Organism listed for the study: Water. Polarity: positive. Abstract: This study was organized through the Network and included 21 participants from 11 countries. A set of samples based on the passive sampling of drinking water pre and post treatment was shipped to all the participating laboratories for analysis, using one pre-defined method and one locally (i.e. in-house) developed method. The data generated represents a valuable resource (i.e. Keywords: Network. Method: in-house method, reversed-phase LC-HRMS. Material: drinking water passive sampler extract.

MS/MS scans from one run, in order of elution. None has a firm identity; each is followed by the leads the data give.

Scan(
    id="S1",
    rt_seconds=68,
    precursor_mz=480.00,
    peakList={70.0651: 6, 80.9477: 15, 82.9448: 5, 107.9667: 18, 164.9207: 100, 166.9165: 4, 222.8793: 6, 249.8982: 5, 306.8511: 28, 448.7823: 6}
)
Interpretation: Likely inorganic or metal-containing ion.

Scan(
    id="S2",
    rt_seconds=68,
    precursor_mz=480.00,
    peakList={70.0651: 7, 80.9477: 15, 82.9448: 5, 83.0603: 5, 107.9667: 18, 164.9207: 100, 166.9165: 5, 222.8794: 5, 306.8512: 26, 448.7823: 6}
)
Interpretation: Likely inorganic or metal-containing ion.

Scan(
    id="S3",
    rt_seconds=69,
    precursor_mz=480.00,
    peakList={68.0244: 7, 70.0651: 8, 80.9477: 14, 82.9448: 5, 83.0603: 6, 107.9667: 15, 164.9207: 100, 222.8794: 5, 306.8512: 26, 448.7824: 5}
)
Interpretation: Likely inorganic or metal-containing ion.

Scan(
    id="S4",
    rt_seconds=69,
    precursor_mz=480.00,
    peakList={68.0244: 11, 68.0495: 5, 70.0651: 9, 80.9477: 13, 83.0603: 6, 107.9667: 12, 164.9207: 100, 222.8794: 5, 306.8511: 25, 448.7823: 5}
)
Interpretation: Likely inorganic or metal-containing ion.

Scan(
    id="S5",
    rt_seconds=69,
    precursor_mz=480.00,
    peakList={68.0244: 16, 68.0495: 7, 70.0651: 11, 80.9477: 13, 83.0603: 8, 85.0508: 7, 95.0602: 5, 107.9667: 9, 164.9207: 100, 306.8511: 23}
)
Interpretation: Likely inorganic or metal-containing ion. A better scan would help confirm this.

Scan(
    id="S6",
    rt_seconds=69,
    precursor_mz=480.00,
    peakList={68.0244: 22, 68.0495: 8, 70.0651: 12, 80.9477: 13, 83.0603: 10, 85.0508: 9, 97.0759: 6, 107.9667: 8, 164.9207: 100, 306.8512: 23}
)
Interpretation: Likely inorganic or metal-containing ion. A better scan would help confirm this.

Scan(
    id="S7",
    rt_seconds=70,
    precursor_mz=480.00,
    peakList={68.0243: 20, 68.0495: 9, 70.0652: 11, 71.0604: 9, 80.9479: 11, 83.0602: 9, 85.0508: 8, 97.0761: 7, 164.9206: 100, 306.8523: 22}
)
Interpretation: Likely inorganic or metal-containing ion. A better scan would help confirm this.

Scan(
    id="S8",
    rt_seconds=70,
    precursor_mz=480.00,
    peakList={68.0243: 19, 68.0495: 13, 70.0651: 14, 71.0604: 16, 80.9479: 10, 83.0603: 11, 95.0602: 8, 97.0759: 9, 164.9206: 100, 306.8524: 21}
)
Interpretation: Likely inorganic or metal-containing ion. A better scan would help confirm this.
